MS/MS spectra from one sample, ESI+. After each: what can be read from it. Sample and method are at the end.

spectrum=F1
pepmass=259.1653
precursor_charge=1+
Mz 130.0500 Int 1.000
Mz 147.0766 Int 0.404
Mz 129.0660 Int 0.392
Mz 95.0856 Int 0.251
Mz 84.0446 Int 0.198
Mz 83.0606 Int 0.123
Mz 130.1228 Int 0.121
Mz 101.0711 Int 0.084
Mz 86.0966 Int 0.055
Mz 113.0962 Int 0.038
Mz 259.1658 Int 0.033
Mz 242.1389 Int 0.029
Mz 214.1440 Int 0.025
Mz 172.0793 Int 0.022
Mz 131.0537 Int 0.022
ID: Tentatively 4-methylhexanoylglutamine, CCC(C)CCC(=O)NC(CCC(N)=O)C(=O)O or a related isomer (C12H22N2O4, [M+H]+). Class: Carboxylic acids and derivatives. (p = 0.53). It comes off at 150 s.
Candidates for C12H22N2O4 [M+H]+, with the chance of each: 0.30 Gln-C7:0, CCCCCCC(=O)NC(CCC(N)=O)C(=O)O | 0.14 4-methylhexanoylglutamine, CCC(C)CCC(=O)NC(CCC(N)=O)C(=O)O | 0.04 CC(C)CCCC(=O)NC(CCC(N)=O)C(=O)O (in silico) | 0.52 other
Annotated peaks: 83.0606: C4H7N2+ | 84.0446: C4H6NO+ | 86.0966: C5H12N+ | 95.0856: C7H11+ | 101.0711: C4H9N2O+ | 129.0660: C5H9N2O2+ | 130.0500: C5H8NO3+ | 130.1228: C7H16NO+ | 147.0766: C5H11N2O3+ | 259.1658: precursor

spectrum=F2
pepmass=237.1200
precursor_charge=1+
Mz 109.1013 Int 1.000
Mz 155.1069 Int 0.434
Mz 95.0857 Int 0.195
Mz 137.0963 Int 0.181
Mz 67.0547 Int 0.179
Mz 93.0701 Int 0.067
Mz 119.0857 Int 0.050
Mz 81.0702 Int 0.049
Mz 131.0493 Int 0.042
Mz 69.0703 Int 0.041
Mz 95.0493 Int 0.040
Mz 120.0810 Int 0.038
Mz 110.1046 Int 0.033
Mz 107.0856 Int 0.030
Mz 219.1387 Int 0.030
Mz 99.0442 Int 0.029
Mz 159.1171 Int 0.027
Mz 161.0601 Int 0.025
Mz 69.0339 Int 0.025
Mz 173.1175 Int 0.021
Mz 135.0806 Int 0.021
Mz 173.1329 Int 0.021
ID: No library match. Formula: undetermined. Low-mass fragments fit 155.1069 C9H15O2+, 137.0963 C9H13O+, 109.1013 C8H13+, 95.0857 C7H11+, 93.0701 C7H9+, 67.0547 C5H7+. It comes off at 150 s.

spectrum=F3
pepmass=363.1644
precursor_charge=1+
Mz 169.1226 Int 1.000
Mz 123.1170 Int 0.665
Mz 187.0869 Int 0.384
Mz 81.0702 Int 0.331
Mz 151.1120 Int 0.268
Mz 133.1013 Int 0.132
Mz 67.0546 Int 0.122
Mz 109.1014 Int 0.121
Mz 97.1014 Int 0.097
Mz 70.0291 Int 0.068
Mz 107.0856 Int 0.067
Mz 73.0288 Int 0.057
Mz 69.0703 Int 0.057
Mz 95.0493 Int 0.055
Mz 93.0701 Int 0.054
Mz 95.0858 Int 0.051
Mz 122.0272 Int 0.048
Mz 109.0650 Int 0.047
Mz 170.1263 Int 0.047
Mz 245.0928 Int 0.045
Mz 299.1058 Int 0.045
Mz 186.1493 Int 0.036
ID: Ion formula probably C16H27O9+. (p = 0.80). It comes off at 150 s.
Annotated peaks: 67.0546: C5H7+ | 69.0703: C5H9+ | 73.0288: C3H5O2+ | 81.0702: C6H9+ | 93.0701: C7H9+ | 95.0493: C6H7O+ | 95.0858: C7H11+ | 97.1014: C7H13+ | 107.0856: C8H11+ | 109.0650: C7H9O+ | 109.1014: C8H13+ | 123.1170: C9H15+ | 133.1013: C10H13+ | 151.1120: C10H15O+ | 169.1226: C10H17O2+

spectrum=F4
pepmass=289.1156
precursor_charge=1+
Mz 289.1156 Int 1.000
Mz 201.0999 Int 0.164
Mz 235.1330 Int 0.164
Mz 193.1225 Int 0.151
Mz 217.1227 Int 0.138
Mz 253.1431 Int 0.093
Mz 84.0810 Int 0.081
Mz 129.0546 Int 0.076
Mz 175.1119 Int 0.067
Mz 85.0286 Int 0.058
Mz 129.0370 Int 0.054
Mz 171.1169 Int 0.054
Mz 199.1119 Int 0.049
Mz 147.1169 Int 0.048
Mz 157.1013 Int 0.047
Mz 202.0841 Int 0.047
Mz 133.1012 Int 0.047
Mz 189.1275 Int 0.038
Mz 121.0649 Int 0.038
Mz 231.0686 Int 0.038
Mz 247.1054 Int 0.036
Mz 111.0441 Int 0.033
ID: Ion formula probably C13H18N2NaO4+. Another ion of the same compound would help confirm this. (p = 0.87). It comes off at 151 s.
Annotated peaks: 84.0810: C5H10N+ | 85.0286: C4H5O2+ | 111.0441: C6H7O2+ | 121.0649: C8H9O+ | 129.0546: C6H9O3+ | 133.1012: C10H13+ | 147.1169: C11H15+ | 157.1013: C12H13+ | 175.1119: C12H15O+ | 193.1225: C12H17O2+ | 201.0999: C10H14N2NaO+ | 202.0841: C10H13NNaO2+ | 247.1054: C11H16N2NaO3+ | 289.1156: precursor

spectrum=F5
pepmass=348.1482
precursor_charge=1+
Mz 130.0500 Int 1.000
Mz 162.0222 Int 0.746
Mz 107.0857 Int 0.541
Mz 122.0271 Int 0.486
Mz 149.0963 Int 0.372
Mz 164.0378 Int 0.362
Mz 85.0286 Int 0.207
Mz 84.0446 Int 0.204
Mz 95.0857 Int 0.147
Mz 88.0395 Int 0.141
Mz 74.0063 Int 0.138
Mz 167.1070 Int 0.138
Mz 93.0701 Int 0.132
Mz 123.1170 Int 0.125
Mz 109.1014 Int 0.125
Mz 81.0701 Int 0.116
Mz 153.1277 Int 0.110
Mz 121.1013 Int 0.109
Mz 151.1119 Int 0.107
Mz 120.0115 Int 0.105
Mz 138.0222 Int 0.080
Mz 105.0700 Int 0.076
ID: Likely formula C15H25NO6S ([M+H]+, ion C15H26NO6S+). A better scan would help confirm this. (p = 0.79). It comes off at 152 s.
Annotated peaks: 74.0063: C2H4NS+ | 81.0701: C6H9+ | 84.0446: C4H6NO+ | 85.0286: C4H5O2+ | 88.0395: C3H6NO2+ | 93.0701: C7H9+ | 95.0857: C7H11+ | 105.0700: C8H9+ | 107.0857: C8H11+ | 109.1014: C8H13+ | 120.0115: C3H6NO2S+ | 121.1013: C9H13+ | 122.0271: C3H8NO2S+ | 123.1170: C9H15+ | 130.0500: C5H8NO3+ | 138.0222: C3H8NO3S+ | 149.0963: C10H13O+ | 151.1119: C10H15O+ | 153.1277: C10H17O+ | 162.0222: C5H8NO3S+ | 164.0378: C5H10NO3S+ | 167.1070: C10H15O2+

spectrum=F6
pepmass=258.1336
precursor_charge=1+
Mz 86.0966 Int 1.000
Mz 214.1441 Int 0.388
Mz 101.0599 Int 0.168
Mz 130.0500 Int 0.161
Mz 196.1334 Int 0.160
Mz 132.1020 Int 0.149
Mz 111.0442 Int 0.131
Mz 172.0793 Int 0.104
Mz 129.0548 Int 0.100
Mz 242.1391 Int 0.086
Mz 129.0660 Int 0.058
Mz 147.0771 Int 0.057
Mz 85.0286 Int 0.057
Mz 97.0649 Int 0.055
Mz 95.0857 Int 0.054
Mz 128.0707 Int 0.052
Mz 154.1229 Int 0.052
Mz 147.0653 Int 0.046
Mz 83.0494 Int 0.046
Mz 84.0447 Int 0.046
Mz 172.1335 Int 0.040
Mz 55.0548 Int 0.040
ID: Likely formula C12H19NO5 ([M+H]+, ion C12H20NO5+). Class: Carboxylic acids and derivatives. A better scan would help confirm this. (p = 0.84). It comes off at 153 s.
Candidates for C12H19NO5 [M+H]+, with the chance of each: 0.37 2-[[(E)-hept-2-enoyl]amino]pentanedioic acid, CCCCC=CC(=O)NC(CCC(=O)O)C(=O)O | 0.05 2-(cyclohexanecarbonylamino)pentanedioic acid, O=C(O)CCC(NC(=O)C1CCCCC1)C(=O)O | 0.58 other
Annotated peaks: 83.0494: C5H7O+ | 84.0447: C4H6NO+ | 85.0286: C4H5O2+ | 86.0966: C5H12N+ | 95.0857: C7H11+ | 97.0649: C6H9O+ | 101.0599: C5H9O2+ | 111.0442: C6H7O2+ | 128.0707: C6H10NO2+ | 129.0548: C6H9O3+ | 130.0500: C5H8NO3+ | 132.1020: C6H14NO2+ | 147.0653: C6H11O4+ | 154.1229: C9H16NO+ | 196.1334: C11H18NO2+ | 214.1441: C11H20NO3+

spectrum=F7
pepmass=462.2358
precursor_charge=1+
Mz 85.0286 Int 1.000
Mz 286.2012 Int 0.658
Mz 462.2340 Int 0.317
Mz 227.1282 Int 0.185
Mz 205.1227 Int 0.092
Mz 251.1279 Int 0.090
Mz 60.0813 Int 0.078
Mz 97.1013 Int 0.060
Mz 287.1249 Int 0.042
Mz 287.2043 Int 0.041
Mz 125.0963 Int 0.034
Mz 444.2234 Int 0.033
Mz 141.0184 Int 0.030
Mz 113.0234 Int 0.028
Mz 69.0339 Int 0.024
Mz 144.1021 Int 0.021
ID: Likely formula C21H35NO10 ([M+H]+, ion C21H36NO10+). Class: Fatty Acyls. (p = 0.86). It comes off at 153 s.
Annotated peaks: 60.0813: C3H10N+ | 85.0286: C4H5O2+ | 97.1013: C7H13+ | 205.1227: C13H17O2+ | 227.1282: C12H19O4+ | 251.1279: C14H19O4+ | 286.2012: C15H28NO4+ | 462.2340: precursor

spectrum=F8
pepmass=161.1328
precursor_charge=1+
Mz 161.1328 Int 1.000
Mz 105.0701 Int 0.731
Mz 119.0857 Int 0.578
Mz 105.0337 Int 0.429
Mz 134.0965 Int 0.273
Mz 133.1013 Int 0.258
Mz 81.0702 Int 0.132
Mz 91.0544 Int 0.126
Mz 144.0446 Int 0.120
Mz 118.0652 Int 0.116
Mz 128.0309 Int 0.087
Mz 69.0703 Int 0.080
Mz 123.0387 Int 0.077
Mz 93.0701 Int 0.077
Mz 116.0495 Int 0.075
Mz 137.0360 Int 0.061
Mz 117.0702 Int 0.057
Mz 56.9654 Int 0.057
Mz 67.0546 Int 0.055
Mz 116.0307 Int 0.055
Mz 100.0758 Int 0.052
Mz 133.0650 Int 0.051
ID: Ion formula probably C12H17+. Possibly formed in the source. (p = 0.81). It comes off at 154 s.
Annotated peaks: 67.0546: C5H7+ | 69.0703: C5H9+ | 81.0702: C6H9+ | 91.0544: C7H7+ | 93.0701: C7H9+ | 105.0701: C8H9+ | 117.0702: C9H9+ | 119.0857: C9H11+ | 133.1013: C10H13+ | 161.1328: precursor

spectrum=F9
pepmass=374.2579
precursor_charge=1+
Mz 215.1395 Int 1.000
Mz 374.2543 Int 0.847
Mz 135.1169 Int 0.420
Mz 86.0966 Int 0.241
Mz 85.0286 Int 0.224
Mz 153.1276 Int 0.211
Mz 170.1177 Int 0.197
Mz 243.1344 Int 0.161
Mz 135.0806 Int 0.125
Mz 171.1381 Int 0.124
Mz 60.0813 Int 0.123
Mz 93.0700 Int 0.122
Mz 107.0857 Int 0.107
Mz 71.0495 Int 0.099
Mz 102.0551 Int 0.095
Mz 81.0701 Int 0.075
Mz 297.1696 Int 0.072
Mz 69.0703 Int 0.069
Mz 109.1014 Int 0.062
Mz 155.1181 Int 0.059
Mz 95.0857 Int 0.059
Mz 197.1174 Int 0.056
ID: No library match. Formula: undetermined. Low-mass fragments fit 155.1181 C8H15N2O+, 153.1276 C10H17O+, 135.1169 C10H15+, 135.0806 C9H11O+, 109.1014 C8H13+, 107.0857 C8H11+, 102.0551 C4H8NO2+, 95.0857 C7H11+, 93.0700 C7H9+, 86.0966 C5H12N+, 85.0286 C4H5O2+, 81.0701 C6H9+, 71.0495 C4H7O+, 69.0703 C5H9+, 60.0813 C3H10N+. Possible markers: 86.0966 (leucine or isoleucine immonium), 85.0286 (the acylcarnitine marker). It comes off at 154 s.

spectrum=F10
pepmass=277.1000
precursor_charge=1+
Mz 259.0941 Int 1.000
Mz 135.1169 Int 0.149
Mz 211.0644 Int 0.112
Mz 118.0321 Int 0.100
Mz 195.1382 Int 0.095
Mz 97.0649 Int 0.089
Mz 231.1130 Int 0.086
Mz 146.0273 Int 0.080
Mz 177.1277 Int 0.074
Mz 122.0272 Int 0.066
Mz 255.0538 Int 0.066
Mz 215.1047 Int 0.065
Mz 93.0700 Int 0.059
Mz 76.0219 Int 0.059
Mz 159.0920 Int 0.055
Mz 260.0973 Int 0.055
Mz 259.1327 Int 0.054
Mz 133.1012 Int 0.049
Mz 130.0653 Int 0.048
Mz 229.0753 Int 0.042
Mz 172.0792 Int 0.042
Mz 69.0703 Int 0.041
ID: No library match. Formula: undetermined. Low-mass fragments fit 159.0920 C10H11N2+, 135.1169 C10H15+, 97.0649 C6H9O+, 93.0700 C7H9+. It comes off at 155 s.

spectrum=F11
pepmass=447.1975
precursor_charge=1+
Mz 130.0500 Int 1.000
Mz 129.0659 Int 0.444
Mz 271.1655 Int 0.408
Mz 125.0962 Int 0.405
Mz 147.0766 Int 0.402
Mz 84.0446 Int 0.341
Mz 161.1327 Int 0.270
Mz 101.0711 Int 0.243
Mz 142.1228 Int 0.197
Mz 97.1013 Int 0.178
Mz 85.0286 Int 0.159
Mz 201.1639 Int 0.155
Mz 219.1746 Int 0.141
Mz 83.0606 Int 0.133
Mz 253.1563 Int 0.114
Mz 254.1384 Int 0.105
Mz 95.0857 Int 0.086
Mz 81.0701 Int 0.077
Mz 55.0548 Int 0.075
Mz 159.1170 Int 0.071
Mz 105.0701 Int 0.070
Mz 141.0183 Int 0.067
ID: Likely formula C19H30N2O10 ([M+H]+, ion C19H31N2O10+). Class: Carboxylic acids and derivatives. (p = 0.80). It comes off at 155 s.
Annotated peaks: 55.0548: C4H7+ | 81.0701: C6H9+ | 83.0606: C4H7N2+ | 84.0446: C4H6NO+ | 85.0286: C4H5O2+ | 95.0857: C7H11+ | 97.1013: C7H13+ | 101.0711: C4H9N2O+ | 105.0701: C8H9+ | 125.0962: C8H13O+ | 129.0659: C5H9N2O2+ | 130.0500: C5H8NO3+ | 141.0183: C6H5O4+ | 142.1228: C8H16NO+ | 147.0766: C5H11N2O3+ | 159.1170: C12H15+ | 161.1327: C12H17+ | 201.1639: C15H21+ | 219.1746: C15H23O+ | 253.1563: C13H21N2O3+ | 254.1384: C13H20NO4+ | 271.1655: C13H23N2O4+

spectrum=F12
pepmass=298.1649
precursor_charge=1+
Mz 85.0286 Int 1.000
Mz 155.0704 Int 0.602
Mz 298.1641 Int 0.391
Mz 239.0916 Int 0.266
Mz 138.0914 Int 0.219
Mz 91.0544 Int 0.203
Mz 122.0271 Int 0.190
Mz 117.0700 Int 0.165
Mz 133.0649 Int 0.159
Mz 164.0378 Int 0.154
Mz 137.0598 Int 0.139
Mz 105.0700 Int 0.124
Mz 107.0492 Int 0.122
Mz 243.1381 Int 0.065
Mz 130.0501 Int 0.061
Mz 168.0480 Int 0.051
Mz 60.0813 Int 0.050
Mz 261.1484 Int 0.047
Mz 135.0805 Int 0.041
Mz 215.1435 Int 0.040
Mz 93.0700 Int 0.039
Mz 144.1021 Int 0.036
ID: Ion formula probably C15H24NO5+. A better scan would help confirm this. (p = 0.72). It comes off at 157 s.
Annotated peaks: 60.0813: C3H10N+ | 85.0286: C4H5O2+ | 91.0544: C7H7+ | 105.0700: C8H9+ | 107.0492: C7H7O+ | 117.0700: C9H9+ | 130.0501: C5H8NO3+ | 133.0649: C9H9O+ | 135.0805: C9H11O+ | 137.0598: C8H9O2+ | 138.0914: C8H12NO+ | 155.0704: C8H11O3+ | 239.0916: C12H15O5+ | 298.1641: precursor

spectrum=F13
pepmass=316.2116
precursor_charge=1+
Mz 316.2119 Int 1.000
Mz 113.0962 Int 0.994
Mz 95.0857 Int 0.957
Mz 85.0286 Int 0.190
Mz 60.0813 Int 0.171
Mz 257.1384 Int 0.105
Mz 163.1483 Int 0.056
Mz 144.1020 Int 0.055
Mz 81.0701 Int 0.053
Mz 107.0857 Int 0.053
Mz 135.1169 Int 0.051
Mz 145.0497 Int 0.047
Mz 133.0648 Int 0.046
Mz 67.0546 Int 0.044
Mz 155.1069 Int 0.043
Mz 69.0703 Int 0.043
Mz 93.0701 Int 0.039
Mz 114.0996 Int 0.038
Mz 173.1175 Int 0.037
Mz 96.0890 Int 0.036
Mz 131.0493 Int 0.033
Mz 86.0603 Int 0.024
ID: Likely formula C16H29NO5 ([M+H]+, ion C16H30NO5+). (p = 0.89). It comes off at 157 s.
Annotated peaks: 60.0813: C3H10N+ | 67.0546: C5H7+ | 69.0703: C5H9+ | 81.0701: C6H9+ | 85.0286: C4H5O2+ | 95.0857: C7H11+ | 107.0857: C8H11+ | 113.0962: C7H13O+ | 133.0648: C9H9O+ | 135.1169: C10H15+ | 144.1020: C7H14NO2+ | 145.0497: C6H9O4+ | 155.1069: C9H15O2+ | 163.1483: C12H19+ | 257.1384: C13H21O5+ | 316.2119: precursor

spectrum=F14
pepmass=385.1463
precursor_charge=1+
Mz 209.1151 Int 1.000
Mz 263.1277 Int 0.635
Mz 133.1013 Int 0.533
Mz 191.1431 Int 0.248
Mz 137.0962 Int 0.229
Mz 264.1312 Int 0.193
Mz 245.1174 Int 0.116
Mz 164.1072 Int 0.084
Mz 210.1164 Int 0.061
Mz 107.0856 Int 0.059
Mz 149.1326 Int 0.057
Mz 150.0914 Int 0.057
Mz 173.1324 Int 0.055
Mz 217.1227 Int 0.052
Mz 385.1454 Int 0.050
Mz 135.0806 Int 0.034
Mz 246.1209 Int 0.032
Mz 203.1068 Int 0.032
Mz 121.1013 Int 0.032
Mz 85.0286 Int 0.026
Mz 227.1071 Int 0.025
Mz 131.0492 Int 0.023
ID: Likely formula C16H26O9 ([M+Na]+, ion C16H26NaO9+). (p = 0.86). It comes off at 158 s.
Annotated peaks: 107.0856: C8H11+ | 133.1013: C10H13+ | 137.0962: C9H13O+ | 149.1326: C11H17+ | 173.1324: C13H17+ | 191.1431: C13H19O+ | 209.1151: C10H18NaO3+ | 217.1227: C14H17O2+ | 245.1174: C15H17O3+ | 263.1277: C15H19O4+ | 385.1454: precursor

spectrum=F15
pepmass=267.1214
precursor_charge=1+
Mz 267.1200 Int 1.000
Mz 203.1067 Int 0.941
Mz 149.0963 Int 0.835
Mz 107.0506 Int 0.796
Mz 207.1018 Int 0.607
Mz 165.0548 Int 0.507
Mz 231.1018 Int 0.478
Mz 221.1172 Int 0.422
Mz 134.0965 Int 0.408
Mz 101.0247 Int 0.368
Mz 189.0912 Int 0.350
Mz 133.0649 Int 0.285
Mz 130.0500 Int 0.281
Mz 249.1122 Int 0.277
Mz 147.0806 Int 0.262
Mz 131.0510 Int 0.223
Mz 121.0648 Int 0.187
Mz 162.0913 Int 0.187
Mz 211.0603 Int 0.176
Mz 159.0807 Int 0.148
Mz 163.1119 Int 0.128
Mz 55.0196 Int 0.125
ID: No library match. Formula: undetermined. Losses from the precursor: H2O to 249.1122, CH2O2 to 221.1172, CH2O2 + H2O to 203.1067. Low-mass fragments fit 149.0963 C10H13O+, 134.0965 C9H12N+, 130.0500 C5H8NO3+. It comes off at 158 s.

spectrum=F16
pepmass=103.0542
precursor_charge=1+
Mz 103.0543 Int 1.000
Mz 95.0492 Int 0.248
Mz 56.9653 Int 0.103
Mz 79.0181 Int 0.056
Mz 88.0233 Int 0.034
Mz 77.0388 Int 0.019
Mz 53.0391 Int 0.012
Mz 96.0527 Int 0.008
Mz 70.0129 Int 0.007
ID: Ion formula C8H7+; adduct and structure open. Possibly formed in the source. It comes off at 158 s.

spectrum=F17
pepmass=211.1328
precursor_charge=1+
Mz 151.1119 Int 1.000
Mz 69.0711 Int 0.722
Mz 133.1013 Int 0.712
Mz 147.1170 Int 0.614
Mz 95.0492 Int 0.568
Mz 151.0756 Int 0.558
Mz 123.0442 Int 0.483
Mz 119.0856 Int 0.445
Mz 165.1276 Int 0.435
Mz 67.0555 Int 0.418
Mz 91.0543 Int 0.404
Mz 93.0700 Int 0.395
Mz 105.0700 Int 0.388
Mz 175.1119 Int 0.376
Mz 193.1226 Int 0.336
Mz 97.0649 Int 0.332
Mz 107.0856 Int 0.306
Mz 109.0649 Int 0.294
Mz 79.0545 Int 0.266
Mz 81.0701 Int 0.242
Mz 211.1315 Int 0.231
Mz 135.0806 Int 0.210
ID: Likely formula C12H18O3 ([M+H]+, ion C12H19O3+). (p = 0.89). It comes off at 159 s.
Annotated peaks: 79.0545: C6H7+ | 81.0701: C6H9+ | 91.0543: C7H7+ | 93.0700: C7H9+ | 95.0492: C6H7O+ | 97.0649: C6H9O+ | 105.0700: C8H9+ | 107.0856: C8H11+ | 109.0649: C7H9O+ | 119.0856: C9H11+ | 123.0442: C7H7O2+ | 133.1013: C10H13+ | 135.0806: C9H11O+ | 147.1170: C11H15+ | 151.0756: C9H11O2+ | 151.1119: C10H15O+ | 165.1276: C11H17O+ | 175.1119: C12H15O+ | 193.1226: C12H17O2+ | 211.1315: precursor

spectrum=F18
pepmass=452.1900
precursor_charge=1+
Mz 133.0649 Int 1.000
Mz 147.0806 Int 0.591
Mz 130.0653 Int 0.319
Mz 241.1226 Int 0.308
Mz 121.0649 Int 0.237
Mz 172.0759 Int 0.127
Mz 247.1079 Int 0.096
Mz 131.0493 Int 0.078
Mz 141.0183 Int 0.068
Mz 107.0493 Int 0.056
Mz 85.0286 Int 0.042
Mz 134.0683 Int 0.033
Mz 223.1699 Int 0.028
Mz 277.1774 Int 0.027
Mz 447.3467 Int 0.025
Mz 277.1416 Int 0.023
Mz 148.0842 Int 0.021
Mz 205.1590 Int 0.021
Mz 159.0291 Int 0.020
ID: Ion formula probably C20H31NNaO9+. Another ion of the same compound would help confirm this. (p = 0.54). It comes off at 159 s.
Annotated peaks: 85.0286: C4H5O2+ | 107.0493: C7H7O+ | 121.0649: C8H9O+ | 130.0653: C9H8N+ | 131.0493: C9H7O+ | 133.0649: C9H9O+ | 141.0183: C6H5O4+ | 147.0806: C10H11O+ | 172.0759: C11H10NO+ | 241.1226: C16H17O2+

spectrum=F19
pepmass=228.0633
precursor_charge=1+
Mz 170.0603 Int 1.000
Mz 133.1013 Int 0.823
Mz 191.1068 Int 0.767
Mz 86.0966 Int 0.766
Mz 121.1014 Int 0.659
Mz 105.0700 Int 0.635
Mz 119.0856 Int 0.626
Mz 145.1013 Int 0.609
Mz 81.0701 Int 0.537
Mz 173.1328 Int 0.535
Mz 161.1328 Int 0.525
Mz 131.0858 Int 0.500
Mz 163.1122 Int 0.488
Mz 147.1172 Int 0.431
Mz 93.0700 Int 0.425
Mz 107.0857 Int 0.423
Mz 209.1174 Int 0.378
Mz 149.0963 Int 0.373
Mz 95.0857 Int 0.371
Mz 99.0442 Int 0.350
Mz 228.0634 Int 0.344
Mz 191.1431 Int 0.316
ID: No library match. Formula: undetermined. Low-mass fragments fit 131.0858 C10H11+, 119.0856 C9H11+, 105.0700 C8H9+, 99.0442 C5H7O2+, 93.0700 C7H9+, 86.0966 C5H12N+, 81.0701 C6H9+. Possible markers: 86.0966 (leucine or isoleucine immonium). It comes off at 160 s.

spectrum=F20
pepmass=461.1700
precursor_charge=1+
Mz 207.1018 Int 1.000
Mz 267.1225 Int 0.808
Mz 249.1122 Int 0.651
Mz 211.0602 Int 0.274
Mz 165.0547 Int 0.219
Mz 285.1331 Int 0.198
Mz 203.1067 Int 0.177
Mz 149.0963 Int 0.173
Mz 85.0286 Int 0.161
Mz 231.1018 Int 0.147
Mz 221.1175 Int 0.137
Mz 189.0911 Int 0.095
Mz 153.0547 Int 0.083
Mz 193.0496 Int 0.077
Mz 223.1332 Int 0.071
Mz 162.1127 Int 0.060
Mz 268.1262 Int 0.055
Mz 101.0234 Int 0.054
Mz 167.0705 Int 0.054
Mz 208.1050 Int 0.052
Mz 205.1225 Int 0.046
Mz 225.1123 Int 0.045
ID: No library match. Candidate ion formulas, none certain: C26H25N2O6+ (score 0.18, explains 100%). Low-mass fragments fit 162.1127 C7H16NO3+, 149.0963 C10H13O+, 101.0234 C4H5O3+, 85.0286 C4H5O2+. It comes off at 161 s.

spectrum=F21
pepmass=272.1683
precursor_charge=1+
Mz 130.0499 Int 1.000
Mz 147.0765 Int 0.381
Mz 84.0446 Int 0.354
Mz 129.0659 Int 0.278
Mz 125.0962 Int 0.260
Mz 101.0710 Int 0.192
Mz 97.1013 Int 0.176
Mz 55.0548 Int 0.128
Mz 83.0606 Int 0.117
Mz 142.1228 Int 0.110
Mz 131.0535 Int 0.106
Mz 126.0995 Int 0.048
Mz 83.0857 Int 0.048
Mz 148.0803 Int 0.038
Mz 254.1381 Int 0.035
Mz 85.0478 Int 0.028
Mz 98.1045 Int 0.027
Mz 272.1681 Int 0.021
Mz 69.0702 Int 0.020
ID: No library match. Formula: undetermined. Low-mass fragments fit 147.0765 C5H11N2O3+, 101.0710 C4H9N2O+, 97.1013 C7H13+, 84.0446 C4H6NO+, 55.0548 C4H7+. Possible markers: 84.0446 (glutamate or glutamine fragment). It comes off at 163 s.

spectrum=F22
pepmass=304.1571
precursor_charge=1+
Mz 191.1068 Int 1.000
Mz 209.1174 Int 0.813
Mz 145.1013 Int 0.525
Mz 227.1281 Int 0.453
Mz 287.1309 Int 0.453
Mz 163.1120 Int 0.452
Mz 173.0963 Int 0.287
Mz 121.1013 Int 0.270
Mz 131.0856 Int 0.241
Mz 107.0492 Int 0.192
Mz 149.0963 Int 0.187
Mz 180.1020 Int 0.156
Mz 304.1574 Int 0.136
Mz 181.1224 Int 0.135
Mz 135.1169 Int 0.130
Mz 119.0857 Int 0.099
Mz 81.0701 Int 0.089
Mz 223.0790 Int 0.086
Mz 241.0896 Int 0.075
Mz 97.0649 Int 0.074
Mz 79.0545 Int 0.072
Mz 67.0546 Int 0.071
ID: Ion formula probably C14H26NO4S+. A better scan would help confirm this. (p = 0.89). It comes off at 163 s.
Annotated peaks: 67.0546: C5H7+ | 79.0545: C6H7+ | 81.0701: C6H9+ | 97.0649: C6H9O+ | 107.0492: C7H7O+ | 119.0857: C9H11+ | 121.1013: C9H13+ | 131.0856: C10H11+ | 135.1169: C10H15+ | 145.1013: C11H13+ | 149.0963: C10H13O+ | 163.1120: C11H15O+ | 173.0963: C12H13O+ | 180.1020: C10H14NO2+ | 181.1224: C11H17O2+ | 191.1068: C12H15O2+ | 209.1174: C12H17O3+ | 223.0790: C12H15O2S+ | 227.1281: C12H19O4+ | 241.0896: C12H17O3S+ | 287.1309: C14H23O4S+ | 304.1574: precursor

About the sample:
Organism: Homo sapiens
Mass spectrometer: Q Exactive
Clinical group: healthy
Material: urine
Extract: methanol
Method: C18 positive ESI, Q Exactive
Title: Amerindians UrbanizationGradient
Keywords: feces, urine, skin, urban
